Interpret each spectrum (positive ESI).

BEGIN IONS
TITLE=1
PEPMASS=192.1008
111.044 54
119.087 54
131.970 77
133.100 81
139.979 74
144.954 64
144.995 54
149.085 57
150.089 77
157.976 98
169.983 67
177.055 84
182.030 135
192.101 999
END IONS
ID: Ion formula probably C11H14NO2+. A better scan would help confirm this. Observed at 2.1 min.

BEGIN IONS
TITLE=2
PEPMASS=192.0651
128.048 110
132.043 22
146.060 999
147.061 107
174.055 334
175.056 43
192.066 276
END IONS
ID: Likely (2-oxo-2,3-dihydro-1H-indol-3-yl)acetic acid, O=C(O)CC1C(O)=Nc2ccccc21 (C10H9NO3, [M+H]+). Observed at 2.1 min.
Chance of each structure for C10H9NO3 [M+H]+: (2-oxo-2,3-dihydro-1H-indol-3-yl)acetic acid, O=C(O)CC1C(O)=Nc2ccccc21 (0.78) | 4-hydroxy-1,2-dihydroquinoline-2-carboxylic acid, O=C(O)C1C=C(O)c2ccccc2N1 (0.03) | not listed (0.19)
Annotated peaks: 192.066: precursor | 174.055: C10H8NO2+ loss of H2O | 146.060: C9H8NO+ loss of CH2O2 | 128.048: C9H6N+ loss of CH2O2 + H2O

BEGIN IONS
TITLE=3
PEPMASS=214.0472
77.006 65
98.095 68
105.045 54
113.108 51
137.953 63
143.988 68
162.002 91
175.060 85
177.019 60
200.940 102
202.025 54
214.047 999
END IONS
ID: Ion formula C10H9NNaO3+; adduct and structure open. Another ion of the same compound would help confirm this. Observed at 2.1 min.

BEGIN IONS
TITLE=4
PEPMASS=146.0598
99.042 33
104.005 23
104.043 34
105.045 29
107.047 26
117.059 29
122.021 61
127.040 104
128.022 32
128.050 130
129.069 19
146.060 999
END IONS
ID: Ion formula C9H8NO+; adduct and structure open. Possibly formed in the source. Observed at 2.2 min.

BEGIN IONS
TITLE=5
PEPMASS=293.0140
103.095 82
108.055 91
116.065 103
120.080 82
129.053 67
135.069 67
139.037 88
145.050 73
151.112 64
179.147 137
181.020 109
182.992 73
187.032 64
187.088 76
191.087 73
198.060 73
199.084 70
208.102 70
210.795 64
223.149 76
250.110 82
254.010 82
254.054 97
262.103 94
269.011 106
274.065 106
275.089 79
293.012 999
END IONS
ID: Ion formula probably C9H10N4NaO2S2+. A better scan would help confirm this. Observed at 2.2 min.

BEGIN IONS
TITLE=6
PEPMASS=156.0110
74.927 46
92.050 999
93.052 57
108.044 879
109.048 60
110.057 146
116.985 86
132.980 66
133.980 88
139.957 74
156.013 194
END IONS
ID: Likely Sulfanilic acid, Nc1ccc(S(=O)(=O)O)cc1 (C6H7NO3S, [M+H-H2O]+). Observed at 2.2 min.
Chance of each structure for C6H7NO3S [M+H-H2O]+: Sulfanilic acid, Nc1ccc(S(=O)(=O)O)cc1 (0.85) | not listed (0.15)
Annotated peaks: 156.013: precursor | 108.044: C6H6NO+ loss of OS | 92.050: C6H6N+ (piece *c1ccc(N)cc1)

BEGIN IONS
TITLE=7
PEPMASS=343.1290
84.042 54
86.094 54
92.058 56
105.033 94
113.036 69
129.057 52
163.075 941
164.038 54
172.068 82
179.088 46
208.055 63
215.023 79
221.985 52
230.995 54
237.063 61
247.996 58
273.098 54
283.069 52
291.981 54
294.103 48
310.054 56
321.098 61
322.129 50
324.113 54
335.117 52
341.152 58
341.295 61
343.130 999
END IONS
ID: Ion formula probably C18H19N2O5+. Observed at 2.2 min.
Annotated peaks: 343.130: precursor | 283.069: C15H11N2O4+ loss of C3H8O | 163.075: C10H11O2+ | 113.036: C4H5N2O2+ | 105.033: C7H5O+

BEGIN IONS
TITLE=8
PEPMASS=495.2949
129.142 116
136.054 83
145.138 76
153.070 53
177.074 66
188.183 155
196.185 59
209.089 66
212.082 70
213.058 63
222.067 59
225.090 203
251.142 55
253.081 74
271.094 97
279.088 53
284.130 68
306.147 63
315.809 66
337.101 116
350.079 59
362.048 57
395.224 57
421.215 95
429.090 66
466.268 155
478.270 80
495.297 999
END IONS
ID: Likely formula C28H38N4O4 ([M+H]+, ion C28H39N4O4+). A better scan would help confirm this. Observed at 2.3 min.
Chance of each structure for C28H38N4O4 [M+H]+: O=C1CC(c2ccc(O)cc2)NCCCNCCCCN(C(=O)C=Cc2ccc(O)cc2)CCCN1 (0.23) | not listed (0.77)
Annotated peaks: 495.297: precursor | 478.270: C28H36N3O4+ loss of NH3 | 466.268: C27H36N3O4+ loss of CH3N | 421.215: C25H29N2O4+ loss of C3H10N2 | 284.130: C17H18NO3+ | 279.088: C15H11N4O2+ | 251.142: C18H19O+ | 225.090: C15H13O2+ | 222.067: C13H8N3O+ | 212.082: C12H10N3O+ | 153.070: C12H9+

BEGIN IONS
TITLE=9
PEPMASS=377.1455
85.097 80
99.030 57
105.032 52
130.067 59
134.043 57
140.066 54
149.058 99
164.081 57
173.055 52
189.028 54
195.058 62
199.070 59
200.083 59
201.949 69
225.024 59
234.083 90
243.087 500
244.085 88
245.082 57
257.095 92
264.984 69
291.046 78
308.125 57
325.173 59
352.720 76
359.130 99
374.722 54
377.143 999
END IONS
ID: [M+H]+ of C17H20N4O6; best candidate, uncertain: Riboflavin, Cc1cc2nc3c(=O)[nH]c(=O)nc-3n(CC(O)C(O)C(O)CO)c2cc1C. Class: Pteridines and derivatives. Observed at 2.3 min.
Chance of each structure for C17H20N4O6 [M+H]+: Riboflavin, Cc1cc2nc3c(=O)[nH]c(=O)nc-3n(CC(O)C(O)C(O)CO)c2cc1C (0.56) | Cc1ccc2c(nc3c(=O)[nH]c(=O)nc-3n2CC(O)C(O)C(O)CO)c1C (0.10) | Cc1cc2nc3[nH]c(=O)n(CC(O)C(O)C(O)CO)c(=O)c3nc2cc1C (0.03) | not listed (0.31)
Annotated peaks: 377.143: precursor | 308.125: C14H18N3O5+ loss of C3H3NO | 244.085: C16H10N3+ | 225.024: C7H5N4O5+ | 199.070: C8H11N2O4+ | 189.028: C9H5N2O3+ | 173.055: C6H9N2O4+

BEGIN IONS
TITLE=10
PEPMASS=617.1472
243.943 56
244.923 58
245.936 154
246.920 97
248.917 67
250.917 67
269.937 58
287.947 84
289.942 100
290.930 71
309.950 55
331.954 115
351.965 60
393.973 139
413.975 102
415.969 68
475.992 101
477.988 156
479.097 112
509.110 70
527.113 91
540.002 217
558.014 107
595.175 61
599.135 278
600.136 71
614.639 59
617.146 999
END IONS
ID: Ion formula C27H30NaO15+; adduct and structure open. A better scan would help confirm this. Observed at 2.3 min.

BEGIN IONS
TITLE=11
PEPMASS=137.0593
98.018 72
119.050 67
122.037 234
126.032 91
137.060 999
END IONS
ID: Likely formula C8H8O2 ([M+H]+, ion C8H9O2+). Observed at 2.4 min.
Chance of each structure for C8H8O2 [M+H]+: 5-methyl-2H-furo[2,3-c]pyran, CC1=CC2=CCOC2=CO1 (0.12) | 4,5-dimethyl-7-oxabicyclo[4.1.0]hepta-1(6),2,4-trien-3-ol, Cc1c(O)cc2c(c1C)O2 (0.07) | 3-methyl-2H-furo[2,3-c]pyran, CC1=C2C=COC=C2OC1 (0.05) | not listed (0.76)
Annotated peaks: 137.060: precursor | 119.050: C8H7O+ loss of H2O

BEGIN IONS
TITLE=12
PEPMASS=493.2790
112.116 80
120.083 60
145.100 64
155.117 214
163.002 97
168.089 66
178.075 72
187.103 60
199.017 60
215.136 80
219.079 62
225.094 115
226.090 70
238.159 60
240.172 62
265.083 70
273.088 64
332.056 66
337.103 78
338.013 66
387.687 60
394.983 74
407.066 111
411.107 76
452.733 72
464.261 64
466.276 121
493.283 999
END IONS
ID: Ion formula C28H37N4O4+; adduct and structure open. A better scan would help confirm this. Observed at 2.4 min.

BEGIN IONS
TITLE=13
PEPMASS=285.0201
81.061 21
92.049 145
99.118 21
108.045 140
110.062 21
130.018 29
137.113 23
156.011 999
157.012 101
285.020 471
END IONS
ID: [M+H]+ of C10H9ClN4O2S; best candidate, uncertain: Sulfachloropyridazine, Nc1ccc(S(=O)(=O)Nc2ccc(Cl)nn2)cc1. A better scan would help confirm this. Observed at 2.5 min.
Chance of each structure for C10H9ClN4O2S [M+H]+: Sulfachloropyridazine, Nc1ccc(S(=O)(=O)Nc2ccc(Cl)nn2)cc1 (0.52) | Sulfaclozine, Nc1ccc(S(=O)(=O)Nc2cncc(Cl)n2)cc1 (0.30) | sulfachlorpyrazine, Nc1ccc(S(=O)(=O)Nc2cnc(Cl)cn2)cc1 (0.03) | not listed (0.15)
Annotated peaks: 285.020: precursor | 156.011: C6H6NO2S+ | 108.045: C6H6NO+ | 92.049: C6H6N+

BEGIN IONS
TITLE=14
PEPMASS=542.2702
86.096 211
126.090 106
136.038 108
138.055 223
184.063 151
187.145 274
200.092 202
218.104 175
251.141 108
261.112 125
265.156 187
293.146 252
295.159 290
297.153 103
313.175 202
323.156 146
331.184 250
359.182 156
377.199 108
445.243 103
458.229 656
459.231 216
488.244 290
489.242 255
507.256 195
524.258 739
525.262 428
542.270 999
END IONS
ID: Losses from the precursor: H2O to 524.258. Low-mass fragments fit 86.096 C5H12N+. Often a marker: 86.096 (leucine or isoleucine immonium); isomers are possible. Observed at 2.5 min.

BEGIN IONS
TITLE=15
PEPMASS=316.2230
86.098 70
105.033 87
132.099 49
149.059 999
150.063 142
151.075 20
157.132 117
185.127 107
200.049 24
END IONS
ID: Likely formula C15H29N3O4 ([M+H]+, ion C15H30N3O4+). A better scan would help confirm this. Observed at 2.6 min.
Chance of each structure for C15H29N3O4 [M+H]+: Ala-Leu-Leu, CC(C)CC(NC(=O)C(CC(C)C)NC(=O)C(C)N)C(=O)O (0.10) | Ala-Leu-Ile, CCC(C)C(NC(=O)C(CC(C)C)NC(=O)C(C)N)C(=O)O (0.04) | Ala-Ile-Ile, CCC(C)C(NC(=O)C(NC(=O)C(C)N)C(C)CC)C(=O)O (0.03) | Ala-Ile-Leu, CCC(C)C(NC(=O)C(C)N)C(=O)NC(CC(C)C)C(=O)O (0.03) | not listed (0.80)
Annotated peaks: 185.127: C9H17N2O2+ | 149.059: C9H9O2+ | 105.033: C7H5O+

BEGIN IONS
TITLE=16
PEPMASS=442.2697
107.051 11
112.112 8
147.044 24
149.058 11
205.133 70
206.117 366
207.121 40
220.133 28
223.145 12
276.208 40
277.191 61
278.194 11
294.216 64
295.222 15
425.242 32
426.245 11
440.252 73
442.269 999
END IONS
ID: Likely formula C25H35N3O4 ([M+H]+, ion C25H36N3O4+). Observed at 2.6 min.
Chance of each structure for C25H35N3O4 [M+H]+: NCCCCN(CCCNC(=O)CCc1ccc(O)cc1)C(=O)CCc1ccc(O)cc1 (in silico) (0.11) | O=C(CCc1ccc(O)cc1)NCCCCNCCCNC(=O)CCc1ccc(O)cc1 (in silico) (0.05) | not listed (0.84)
Annotated peaks: 442.269: precursor | 425.242: C25H33N2O4+ loss of NH3 | 294.216: C16H28N3O2+ | 277.191: C16H25N2O2+ | 276.208: C16H26N3O+ | 220.133: C13H18NO2+ | 206.117: C12H16NO2+ | 205.133: C12H17N2O+ | 147.044: C9H7O2+

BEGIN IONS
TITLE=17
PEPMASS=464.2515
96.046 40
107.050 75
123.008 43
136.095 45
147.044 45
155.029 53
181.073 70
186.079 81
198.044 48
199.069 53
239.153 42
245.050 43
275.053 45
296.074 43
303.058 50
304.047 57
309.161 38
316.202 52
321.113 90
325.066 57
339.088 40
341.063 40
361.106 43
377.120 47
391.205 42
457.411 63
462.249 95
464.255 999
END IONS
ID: Ion formula probably C25H35N3NaO4+. Another ion of the same compound would help confirm this. Observed at 2.6 min.

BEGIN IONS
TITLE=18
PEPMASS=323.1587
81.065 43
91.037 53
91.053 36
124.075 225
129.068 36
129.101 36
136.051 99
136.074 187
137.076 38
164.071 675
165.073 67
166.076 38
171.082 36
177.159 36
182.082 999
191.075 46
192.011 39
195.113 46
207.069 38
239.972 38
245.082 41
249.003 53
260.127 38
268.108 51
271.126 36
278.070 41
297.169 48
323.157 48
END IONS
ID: Ion formula probably C16H23N2O5+. Observed at 2.6 min.
Annotated peaks: 323.157: precursor | 245.082: C14H13O4+ loss of C2H10N2O | 195.113: C10H15N2O2+ | 182.082: C9H12NO3+ | 164.071: C9H10NO2+ | 124.075: C7H10NO+

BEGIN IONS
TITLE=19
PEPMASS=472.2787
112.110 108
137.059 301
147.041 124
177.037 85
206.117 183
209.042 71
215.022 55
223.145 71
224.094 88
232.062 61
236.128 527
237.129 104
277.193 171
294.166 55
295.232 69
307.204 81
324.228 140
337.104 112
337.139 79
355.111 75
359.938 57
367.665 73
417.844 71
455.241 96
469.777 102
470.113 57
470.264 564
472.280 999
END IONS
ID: Likely formula C26H37N3O5 ([M+H]+, ion C26H38N3O5+). A better scan would help confirm this. Observed at 2.6 min.
Annotated peaks: 472.280: precursor | 324.228: C17H30N3O3+ | 236.128: C13H18NO3+ | 232.062: C12H10NO4+ | 224.094: C11H14NO4+ | 223.145: C12H19N2O2+ | 206.117: C12H16NO2+ | 147.041: C4H7N2O4+

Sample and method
Source: Homo sapiens
Acquired on: impact
This injection: method: C18 reverse phase, ESI positive, Maxis Impact HD; material: feces; extract: ethanol-water (9:1); time: day 18; clinical group: healthy
Dataset: Malawi Legume Study
